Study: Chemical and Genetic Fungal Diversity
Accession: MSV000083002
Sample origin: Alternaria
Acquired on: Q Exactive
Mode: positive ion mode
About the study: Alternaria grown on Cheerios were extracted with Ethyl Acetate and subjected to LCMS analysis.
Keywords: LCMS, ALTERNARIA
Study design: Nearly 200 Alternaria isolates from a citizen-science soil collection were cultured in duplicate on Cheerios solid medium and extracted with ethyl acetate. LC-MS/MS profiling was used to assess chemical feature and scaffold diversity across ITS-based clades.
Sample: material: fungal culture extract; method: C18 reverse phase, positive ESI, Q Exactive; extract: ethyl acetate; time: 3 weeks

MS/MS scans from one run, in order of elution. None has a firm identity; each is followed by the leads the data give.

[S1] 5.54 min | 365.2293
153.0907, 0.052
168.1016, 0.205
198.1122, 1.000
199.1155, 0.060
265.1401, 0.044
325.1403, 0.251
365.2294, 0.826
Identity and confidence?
Ion formula C19H34NaO5+; adduct and structure open. This scan alone may not settle the call. Much of the strong signal is not assigned to this ion.

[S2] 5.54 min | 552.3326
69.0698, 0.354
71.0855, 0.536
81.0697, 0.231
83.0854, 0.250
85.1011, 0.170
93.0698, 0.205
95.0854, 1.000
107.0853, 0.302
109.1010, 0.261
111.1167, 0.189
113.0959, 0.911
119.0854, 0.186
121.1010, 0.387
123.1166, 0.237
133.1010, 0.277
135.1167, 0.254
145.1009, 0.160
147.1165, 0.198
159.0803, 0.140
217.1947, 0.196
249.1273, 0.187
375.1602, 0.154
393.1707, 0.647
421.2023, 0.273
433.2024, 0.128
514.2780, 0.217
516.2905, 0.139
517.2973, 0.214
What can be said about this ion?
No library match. Formula: undetermined. Small ions: 121.1010 C9H13+, 113.0959 C7H13O+, 95.0854 C7H11+, 71.0855 C5H11+, 69.0698 C5H9+.

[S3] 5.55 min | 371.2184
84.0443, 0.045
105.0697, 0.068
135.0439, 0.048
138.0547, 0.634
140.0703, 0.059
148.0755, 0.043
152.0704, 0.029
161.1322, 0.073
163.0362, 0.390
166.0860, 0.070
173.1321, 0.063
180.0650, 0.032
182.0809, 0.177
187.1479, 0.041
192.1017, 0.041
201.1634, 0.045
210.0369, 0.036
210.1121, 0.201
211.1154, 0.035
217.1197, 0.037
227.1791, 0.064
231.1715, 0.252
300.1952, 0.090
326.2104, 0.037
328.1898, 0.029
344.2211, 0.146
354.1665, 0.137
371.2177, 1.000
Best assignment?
Ion formula C21H32NaO4+; adduct and structure open. This scan alone may not settle the call.

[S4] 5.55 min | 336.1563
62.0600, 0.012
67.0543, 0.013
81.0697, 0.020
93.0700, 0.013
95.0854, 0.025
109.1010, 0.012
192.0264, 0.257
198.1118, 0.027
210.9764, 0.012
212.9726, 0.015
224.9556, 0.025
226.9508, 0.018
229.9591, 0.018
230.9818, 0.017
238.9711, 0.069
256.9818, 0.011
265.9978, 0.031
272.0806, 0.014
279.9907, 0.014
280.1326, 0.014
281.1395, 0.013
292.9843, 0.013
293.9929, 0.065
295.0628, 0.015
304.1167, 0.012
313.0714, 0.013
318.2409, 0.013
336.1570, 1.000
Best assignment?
Ion formula C19H23NNaO3+; adduct and structure open. Another ion of the same compound would help confirm this.

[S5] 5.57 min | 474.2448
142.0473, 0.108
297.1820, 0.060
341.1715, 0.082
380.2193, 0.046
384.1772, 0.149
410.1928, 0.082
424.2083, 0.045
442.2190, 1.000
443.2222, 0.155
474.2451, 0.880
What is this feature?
Fragments: 442.2190 C23H33NNaO6+, 384.1772 C20H27NNaO5+. Ion formula probably C24H37NNaO7+.

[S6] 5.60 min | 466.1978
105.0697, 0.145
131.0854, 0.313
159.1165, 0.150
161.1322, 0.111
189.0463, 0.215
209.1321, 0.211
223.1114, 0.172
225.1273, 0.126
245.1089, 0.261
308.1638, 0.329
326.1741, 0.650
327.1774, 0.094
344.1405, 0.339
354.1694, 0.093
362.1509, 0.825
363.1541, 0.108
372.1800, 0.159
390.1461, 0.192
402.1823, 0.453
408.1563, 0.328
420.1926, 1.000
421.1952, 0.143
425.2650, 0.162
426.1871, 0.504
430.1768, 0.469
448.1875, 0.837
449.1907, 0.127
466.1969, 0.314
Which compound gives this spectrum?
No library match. Candidate ion formulas, none certain: C23H33NO7P+ 0.69. The first would be C23H32NO7P as [M+H]+. Assuming C23H33NO7P+: peaks explained: 448.1875 C23H31NO6P+, 420.1926 C22H31NO5P+, 362.1509 C19H25NO4P+. Losses from the precursor: H2O to 448.1875, 2 H2O to 430.1768, CH2O2 to 420.1926, CH2O2 + H2O to 402.1823.

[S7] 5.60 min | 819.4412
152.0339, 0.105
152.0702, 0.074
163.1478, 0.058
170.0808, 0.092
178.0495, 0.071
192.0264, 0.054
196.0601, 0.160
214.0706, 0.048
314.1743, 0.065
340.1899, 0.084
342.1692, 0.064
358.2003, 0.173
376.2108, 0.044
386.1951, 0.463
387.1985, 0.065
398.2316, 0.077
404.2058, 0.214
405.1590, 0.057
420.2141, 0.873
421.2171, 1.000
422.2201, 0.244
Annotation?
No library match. Formula: undetermined. Small ions: 170.0808 C8H12NO3+, 163.1478 C12H19+, 152.0702 C8H10NO2+.

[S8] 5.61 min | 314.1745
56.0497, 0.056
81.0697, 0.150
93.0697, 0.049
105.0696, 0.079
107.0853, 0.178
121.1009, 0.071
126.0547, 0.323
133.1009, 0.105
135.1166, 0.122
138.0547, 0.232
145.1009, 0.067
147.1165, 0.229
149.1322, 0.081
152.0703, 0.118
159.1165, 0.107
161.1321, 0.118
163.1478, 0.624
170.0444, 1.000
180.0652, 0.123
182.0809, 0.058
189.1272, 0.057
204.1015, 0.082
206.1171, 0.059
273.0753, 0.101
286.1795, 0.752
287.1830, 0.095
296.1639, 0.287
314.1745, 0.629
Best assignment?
Fragment formulas: 296.1639 C19H22NO2+, 286.1795 C18H24NO2+, 163.1478 C12H19+, 147.1165 C11H15+, 138.0547 C7H8NO2+, 126.0547 C6H8NO2+. Ion formula C19H24NO3+; adduct and structure open.

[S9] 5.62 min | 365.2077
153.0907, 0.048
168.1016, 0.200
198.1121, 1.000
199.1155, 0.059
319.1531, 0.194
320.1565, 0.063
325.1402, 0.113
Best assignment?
Ion formula probably C22H30NaO3+. Another ion of the same compound would help confirm this. Much of the strong signal is not assigned to this ion.

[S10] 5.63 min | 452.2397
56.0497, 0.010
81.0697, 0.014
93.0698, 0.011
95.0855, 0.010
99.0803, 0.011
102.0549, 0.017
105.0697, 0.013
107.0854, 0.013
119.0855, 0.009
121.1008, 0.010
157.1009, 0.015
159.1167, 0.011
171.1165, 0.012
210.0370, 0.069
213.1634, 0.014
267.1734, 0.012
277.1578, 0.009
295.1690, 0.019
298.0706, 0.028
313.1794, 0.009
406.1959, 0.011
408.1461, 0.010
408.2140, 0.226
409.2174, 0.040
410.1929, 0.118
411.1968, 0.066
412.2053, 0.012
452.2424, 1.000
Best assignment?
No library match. Candidate ion formulas, none certain: C20H39NO8P+ 0.15. Losses from the precursor: C3H6 to 410.1929. Small ions: 157.1009 C12H13+, 107.0854 C8H11+, 105.0697 C8H9+, 102.0549 C4H8NO2+, 81.0697 C6H9+.

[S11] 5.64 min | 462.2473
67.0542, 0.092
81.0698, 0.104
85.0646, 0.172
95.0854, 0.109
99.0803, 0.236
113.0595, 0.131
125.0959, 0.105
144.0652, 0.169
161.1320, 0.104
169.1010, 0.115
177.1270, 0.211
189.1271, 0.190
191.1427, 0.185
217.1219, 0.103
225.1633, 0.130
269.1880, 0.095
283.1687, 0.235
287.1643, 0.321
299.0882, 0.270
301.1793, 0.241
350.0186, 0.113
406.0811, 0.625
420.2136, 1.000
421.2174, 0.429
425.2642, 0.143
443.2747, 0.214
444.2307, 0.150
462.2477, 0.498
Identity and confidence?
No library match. Formula: undetermined. Small ions: 169.1010 C13H13+, 144.0652 C6H10NO3+, 113.0595 C6H9O2+, 99.0803 C6H11O+, 85.0646 C5H9O+.

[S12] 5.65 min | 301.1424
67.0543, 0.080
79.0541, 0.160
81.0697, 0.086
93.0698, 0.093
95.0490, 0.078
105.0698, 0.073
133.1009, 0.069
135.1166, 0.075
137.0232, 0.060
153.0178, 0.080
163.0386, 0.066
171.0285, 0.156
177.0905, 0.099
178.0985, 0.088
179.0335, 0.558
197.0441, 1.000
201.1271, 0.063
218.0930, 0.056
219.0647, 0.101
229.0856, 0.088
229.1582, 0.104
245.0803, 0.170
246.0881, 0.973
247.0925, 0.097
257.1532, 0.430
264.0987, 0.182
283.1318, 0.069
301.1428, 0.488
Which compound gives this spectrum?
Assigned ions: 257.1532 C17H21O2+, 179.0335 C9H7O4+. Ion formula probably C18H21O4+.

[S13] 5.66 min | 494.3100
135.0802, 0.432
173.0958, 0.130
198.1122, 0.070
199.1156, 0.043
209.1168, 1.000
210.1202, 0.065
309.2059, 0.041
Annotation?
Main product ions: 209.1168 C12H17O3+, 173.0958 C12H13O+, 135.0802 C9H11O+. Likely CCCCOCCOCC(O)COc1ccc(C(C)(C)c2ccc(OCC(O)CO)cc2)cc1 (C27H40O7, [M+NH4]+). Likely class: Benzene and substituted derivatives.
Structure candidates for C27H40O7 [M+NH4]+, most likely first: CCCCOCCOCC(O)COc1ccc(C(C)(C)c2ccc(OCC(O)CO)cc2)cc1: 78% | something else: 22%

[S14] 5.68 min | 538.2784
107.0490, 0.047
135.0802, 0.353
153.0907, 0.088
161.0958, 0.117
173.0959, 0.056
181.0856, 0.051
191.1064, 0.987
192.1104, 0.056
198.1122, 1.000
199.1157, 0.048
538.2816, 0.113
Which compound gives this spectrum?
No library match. Candidate ion formulas, none certain: C31H40NO7+ 0.75. Assuming C31H40NO7+: assigned ions: 198.1122 C10H16NO3+, 191.1064 C12H15O2+, 161.0958 C11H13O+, 135.0802 C9H11O+.

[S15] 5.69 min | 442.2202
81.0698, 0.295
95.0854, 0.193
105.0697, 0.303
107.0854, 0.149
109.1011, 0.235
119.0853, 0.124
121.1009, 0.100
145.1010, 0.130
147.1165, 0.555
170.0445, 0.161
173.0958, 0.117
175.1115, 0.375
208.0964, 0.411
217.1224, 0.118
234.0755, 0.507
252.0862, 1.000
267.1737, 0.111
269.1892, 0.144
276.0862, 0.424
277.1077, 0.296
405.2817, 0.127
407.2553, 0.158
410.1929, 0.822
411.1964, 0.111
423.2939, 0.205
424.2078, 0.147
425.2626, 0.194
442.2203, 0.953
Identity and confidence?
Peaks explained: 252.0862 C12H14NO5+, 234.0755 C12H12NO4+, 147.1165 C11H15+. Likely formula C25H31NO6 ([M+H]+, ion C25H32NO6+).

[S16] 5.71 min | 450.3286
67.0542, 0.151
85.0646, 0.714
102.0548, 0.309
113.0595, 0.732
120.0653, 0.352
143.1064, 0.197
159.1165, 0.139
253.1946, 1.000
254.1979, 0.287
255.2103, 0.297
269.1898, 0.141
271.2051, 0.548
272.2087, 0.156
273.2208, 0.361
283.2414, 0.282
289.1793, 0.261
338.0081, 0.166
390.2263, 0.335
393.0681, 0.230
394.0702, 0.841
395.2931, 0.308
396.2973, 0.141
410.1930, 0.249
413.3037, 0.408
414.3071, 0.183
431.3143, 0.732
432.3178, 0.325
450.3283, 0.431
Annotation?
Ion formula probably C27H45O5+. The selected precursor is its M+1 isotope peak.

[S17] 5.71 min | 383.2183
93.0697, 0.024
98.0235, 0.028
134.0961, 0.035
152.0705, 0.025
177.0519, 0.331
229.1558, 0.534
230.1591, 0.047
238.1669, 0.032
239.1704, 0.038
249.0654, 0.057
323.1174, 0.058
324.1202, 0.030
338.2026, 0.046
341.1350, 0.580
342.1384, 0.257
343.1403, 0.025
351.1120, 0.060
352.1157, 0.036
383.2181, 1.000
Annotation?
Fragments: 229.1558 C14H22NaO+, 177.0519 C8H10NaO3+, 93.0697 C7H9+. Likely formula C22H32O4 ([M+Na]+, ion C22H32NaO4+).

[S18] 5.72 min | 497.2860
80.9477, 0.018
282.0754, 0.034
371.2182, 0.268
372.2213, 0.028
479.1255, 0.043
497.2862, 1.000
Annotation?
Likely formula C28H42O6 ([M+Na]+, ion C28H42NaO6+). This scan alone may not settle the call.

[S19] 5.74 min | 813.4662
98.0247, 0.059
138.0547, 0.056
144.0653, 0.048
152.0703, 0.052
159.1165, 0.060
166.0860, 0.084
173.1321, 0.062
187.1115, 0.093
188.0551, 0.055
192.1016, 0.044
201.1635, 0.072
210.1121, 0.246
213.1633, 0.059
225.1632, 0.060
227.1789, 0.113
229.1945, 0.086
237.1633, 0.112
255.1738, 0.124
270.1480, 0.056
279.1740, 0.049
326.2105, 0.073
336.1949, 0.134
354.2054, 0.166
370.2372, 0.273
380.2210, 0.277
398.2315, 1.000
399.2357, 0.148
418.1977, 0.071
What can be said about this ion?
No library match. Formula: undetermined. Small ions: 173.1321 C13H17+, 159.1165 C12H15+, 152.0703 C8H10NO2+, 138.0547 C7H8NO2+.
